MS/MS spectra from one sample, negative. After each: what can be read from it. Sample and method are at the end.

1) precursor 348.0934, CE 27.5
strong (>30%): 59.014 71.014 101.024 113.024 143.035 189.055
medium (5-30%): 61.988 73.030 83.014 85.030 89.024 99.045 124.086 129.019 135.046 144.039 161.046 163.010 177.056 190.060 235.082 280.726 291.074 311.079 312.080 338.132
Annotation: Tentative composition C13H18NO10-. Estimated probability 0.84.
Fragment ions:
- 235.082 C9H15O7-
- 189.055 C11H9O3-
- 177.056 C10H9O3-
- 161.046 C6H9O5-
- 143.035 C6H7O4-
- 135.046 C8H7O2-
- 129.019 C5H5O4-
- 113.024 C5H5O3-
- 101.024 C4H5O3-
- 99.045 C5H7O2-
- 89.024 C3H5O3-
- 85.030 C4H5O2-
- 83.014 C4H3O2-
- 73.030 C3H5O2-
- 71.014 C3H3O2-
- 59.014 C2H3O2-

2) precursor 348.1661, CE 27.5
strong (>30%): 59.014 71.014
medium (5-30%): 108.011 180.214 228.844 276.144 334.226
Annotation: Tentative composition C15H26NO8-. Estimated probability 0.74.
Fragment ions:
- 71.014 C3H3O2-
- 59.014 C2H3O2-

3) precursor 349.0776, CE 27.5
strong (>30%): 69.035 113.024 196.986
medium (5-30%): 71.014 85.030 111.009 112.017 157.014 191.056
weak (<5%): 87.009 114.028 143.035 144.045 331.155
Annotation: Tentative composition C13H17O11-. Estimated probability 0.83.
Fragment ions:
- 191.056 C7H11O6-
- 157.014 C6H5O5-
- 113.024 C5H5O3-
- 112.017 C5H4O3-•
- 111.009 C5H3O3-
- 87.009 C3H3O3-
- 85.030 C4H5O2-
- 71.014 C3H3O2-
- 69.035 C4H5O-

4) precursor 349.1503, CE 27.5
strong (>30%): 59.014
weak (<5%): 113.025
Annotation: Likely formula C15H26O9 ([M-H]-, ion C15H25O9-). Estimated probability 0.77.
Fragment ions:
- 59.014 C2H3O2-

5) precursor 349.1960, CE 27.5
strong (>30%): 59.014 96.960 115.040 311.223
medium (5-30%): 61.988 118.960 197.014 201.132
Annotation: Small ions: 115.040 C5H7O3-, 59.014 C2H3O2-.

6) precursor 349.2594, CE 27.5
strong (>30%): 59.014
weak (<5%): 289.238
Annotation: Likely formula C18H38O6 ([M-H]-, ion C18H37O6-). Estimated probability 0.79.
Fragment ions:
- 59.014 C2H3O2-

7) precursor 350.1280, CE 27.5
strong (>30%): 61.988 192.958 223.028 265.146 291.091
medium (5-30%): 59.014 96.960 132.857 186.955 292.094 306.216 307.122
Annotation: Losses from the precursor: HNCO to 307.122. Small ions: 59.014 C2H3O2-.

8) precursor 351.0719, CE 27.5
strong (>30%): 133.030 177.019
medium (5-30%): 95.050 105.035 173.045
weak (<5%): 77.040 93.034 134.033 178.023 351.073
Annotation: [M-H]- of C16H16O9; a weak lead is Chlorogenoquinone (Not validated), O=C(C=CC1=CC(=O)C(=O)C=C1)OC1CC(O)(C(=O)O)CC(O)C1O or something close to it. Estimated probability 0.61.
Fragment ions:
- 351.073 C16H15O9- (precursor)
- 177.019 C9H5O4-
- 173.045 C7H9O5-
- 133.030 C8H5O2-
- 105.035 C7H5O-
- 95.050 C6H7O-
Chance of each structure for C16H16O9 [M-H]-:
- Chlorogenoquinone (Not validated), O=C(C=CC1=CC(=O)C(=O)C=C1)OC1CC(O)(C(=O)O)CC(O)C1O 0.21
- something else 0.79

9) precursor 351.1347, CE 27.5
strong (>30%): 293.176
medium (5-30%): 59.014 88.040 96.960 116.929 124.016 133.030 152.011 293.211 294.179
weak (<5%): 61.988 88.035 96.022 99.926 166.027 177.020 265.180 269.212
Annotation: Small ions: 88.040 C3H6NO2-, 59.014 C2H3O2-.

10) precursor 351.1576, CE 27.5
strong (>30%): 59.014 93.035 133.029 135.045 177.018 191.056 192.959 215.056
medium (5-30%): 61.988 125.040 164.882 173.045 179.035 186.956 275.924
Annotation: Small ions: 93.035 C6H5O-, 59.014 C2H3O2-. Commonly read as 93.035 (phenolate), though other structures fit.

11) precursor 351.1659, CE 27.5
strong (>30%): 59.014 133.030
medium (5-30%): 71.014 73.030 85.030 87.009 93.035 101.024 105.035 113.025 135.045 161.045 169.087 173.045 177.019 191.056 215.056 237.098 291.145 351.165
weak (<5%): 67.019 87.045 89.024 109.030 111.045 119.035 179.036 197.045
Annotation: Tentative composition C15H27O9-. Estimated probability 0.71.
Fragment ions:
- 351.165 C15H27O9- (precursor)
- 291.145 C13H23O7- (loss of C2H4O2)
- 237.098 C9H17O7-
- 191.056 C7H11O6-
- 177.019 C9H5O4-
- 173.045 C7H9O5-
- 169.087 C9H13O3-
- 161.045 C6H9O5-
- 135.045 C8H7O2-
- 133.030 C8H5O2-
- 113.025 C5H5O3-
- 109.030 C6H5O2-
- 105.035 C7H5O-
- 101.024 C4H5O3-
- 93.035 C6H5O-
- 89.024 C3H5O3-
- 87.045 C4H7O2-
- 87.009 C3H3O3-
- 85.030 C4H5O2-
- 73.030 C3H5O2-
- 71.014 C3H3O2-
- 59.014 C2H3O2-

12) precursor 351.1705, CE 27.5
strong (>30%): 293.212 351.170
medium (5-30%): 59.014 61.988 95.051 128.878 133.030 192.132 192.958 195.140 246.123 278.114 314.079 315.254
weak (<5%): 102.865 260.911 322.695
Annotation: Small ions: 95.051 C6H7O-, 59.014 C2H3O2-.

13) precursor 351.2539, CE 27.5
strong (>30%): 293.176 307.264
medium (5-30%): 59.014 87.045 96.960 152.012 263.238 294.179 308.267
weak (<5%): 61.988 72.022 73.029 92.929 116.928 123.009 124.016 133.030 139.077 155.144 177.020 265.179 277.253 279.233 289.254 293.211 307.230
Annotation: Formula candidates: C21H35O4- 0.74. The first would be C21H36O4 as [M-H]-. If C21H35O4-: peaks explained: 307.264 C20H35O2-, 293.176 C17H25O4-, 289.254 C20H33O-, 263.238 C18H31O-, 133.030 C8H5O2-, 87.045 C4H7O2-, 59.014 C2H3O2-. Losses from the precursor: CO2 to 307.264.

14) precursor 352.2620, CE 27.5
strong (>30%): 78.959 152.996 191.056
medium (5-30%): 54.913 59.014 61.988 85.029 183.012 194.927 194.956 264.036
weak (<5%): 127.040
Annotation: Small ions: 85.029 C4H5O2-, 59.014 C2H3O2-.

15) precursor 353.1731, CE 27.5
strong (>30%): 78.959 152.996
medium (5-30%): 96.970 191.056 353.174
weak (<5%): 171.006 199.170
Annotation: Probably LPA 12:0, C15H31O7P, as [M-H]-. Estimated probability 0.83.
Fragment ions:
- 353.174 C15H30O7P- (precursor)
- 199.170 C12H23O2-
- 152.996 C3H6O5P-
- 96.970 H2O4P-
- 78.959 O3P-

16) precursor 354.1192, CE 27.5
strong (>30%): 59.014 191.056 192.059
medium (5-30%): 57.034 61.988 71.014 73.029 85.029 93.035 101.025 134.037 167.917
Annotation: Tentative composition C16H20NO8-. Estimated probability 0.79.
Fragment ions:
- 191.056 C7H11O6-
- 134.037 C8H6O2-•
- 101.025 C4H5O3-
- 93.035 C6H5O-
- 85.029 C4H5O2-
- 73.029 C3H5O2-
- 71.014 C3H3O2-
- 59.014 C2H3O2-
- 57.034 C3H5O-

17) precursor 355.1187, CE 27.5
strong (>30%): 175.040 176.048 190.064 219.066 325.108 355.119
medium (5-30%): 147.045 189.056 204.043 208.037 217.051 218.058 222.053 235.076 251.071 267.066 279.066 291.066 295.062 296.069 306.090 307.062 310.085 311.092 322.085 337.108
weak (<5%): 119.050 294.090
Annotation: [M-H]- of C20H20O6; a weak lead is Balanophonin, COc1cc(C2Oc3c(OC)cc(C=CC=O)cc3C2CO)ccc1O or something close to it. Estimated probability 0.51.
Fragment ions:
- 355.119 C20H19O6- (precursor)
- 337.108 C20H17O5- (loss of H2O)
- 325.108 C19H17O5- (loss of CH2O)
- 322.085 C19H14O5-•
- 311.092 C18H15O5- (loss of C2H4O)
- 310.085 C18H14O5-•
- 307.062 C18H11O5- (loss of C2H8O)
- 296.069 C17H12O5-•
- 295.062 C17H11O5- (loss of C3H8O)
- 291.066 C18H11O4- (loss of C2H8O2)
- 279.066 C17H11O4- (loss of C3H8O2)
- 267.066 C16H11O4- (loss of C4H8O2)
- 251.071 C16H11O3-
- 235.076 C16H11O2-
- 222.053 C11H10O5-•
- 219.066 C12H11O4-
- 218.058 C12H10O4-•
- 217.051 C12H9O4-
- 208.037 C10H8O5-•
- 204.043 C11H8O4-•
- 190.064 C11H10O3-•
- 189.056 C11H9O3-
- 176.048 C10H8O3-•
- 175.040 C10H7O3-
- 147.045 C9H7O2-
- 119.050 C8H7O-
Chance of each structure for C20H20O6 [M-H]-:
- Balanophonin, COc1cc(C2Oc3c(OC)cc(C=CC=O)cc3C2CO)ccc1O 0.20
- Melianoninol, COc1ccc2c(c1)C(CO)C(c1cc(O)c(C=CC=O)cc1OC)O2 0.07
- COc1cc(O)cc(C2Oc3c(OC)cc(C=CC=O)cc3C2CO)c1 0.04
- COc1cc(C2Oc3c(OC)ccc(C=CC=O)c3C2CO)ccc1O 0.04
- something else 0.65

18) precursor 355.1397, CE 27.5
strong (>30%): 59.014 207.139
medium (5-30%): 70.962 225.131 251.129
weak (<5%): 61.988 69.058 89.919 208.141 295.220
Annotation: Likely formula C17H24O8 ([M-H]-, ion C17H23O8-). Estimated probability 0.85.
Fragment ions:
- 251.129 C14H19O4-
- 207.139 C13H19O2-
- 59.014 C2H3O2-

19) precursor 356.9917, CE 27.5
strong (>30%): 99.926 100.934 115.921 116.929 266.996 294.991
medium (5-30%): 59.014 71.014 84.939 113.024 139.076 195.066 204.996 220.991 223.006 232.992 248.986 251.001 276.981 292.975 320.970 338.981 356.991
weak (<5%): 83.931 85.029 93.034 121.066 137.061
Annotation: Losses from the precursor: H2O to 338.981, 2 H2O to 320.970. Small ions: 113.024 C5H5O3-, 71.014 C3H3O2-, 59.014 C2H3O2-.

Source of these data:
Source given for the study: Stemona japonica
Mass spectrometer: Q Exactive
Project: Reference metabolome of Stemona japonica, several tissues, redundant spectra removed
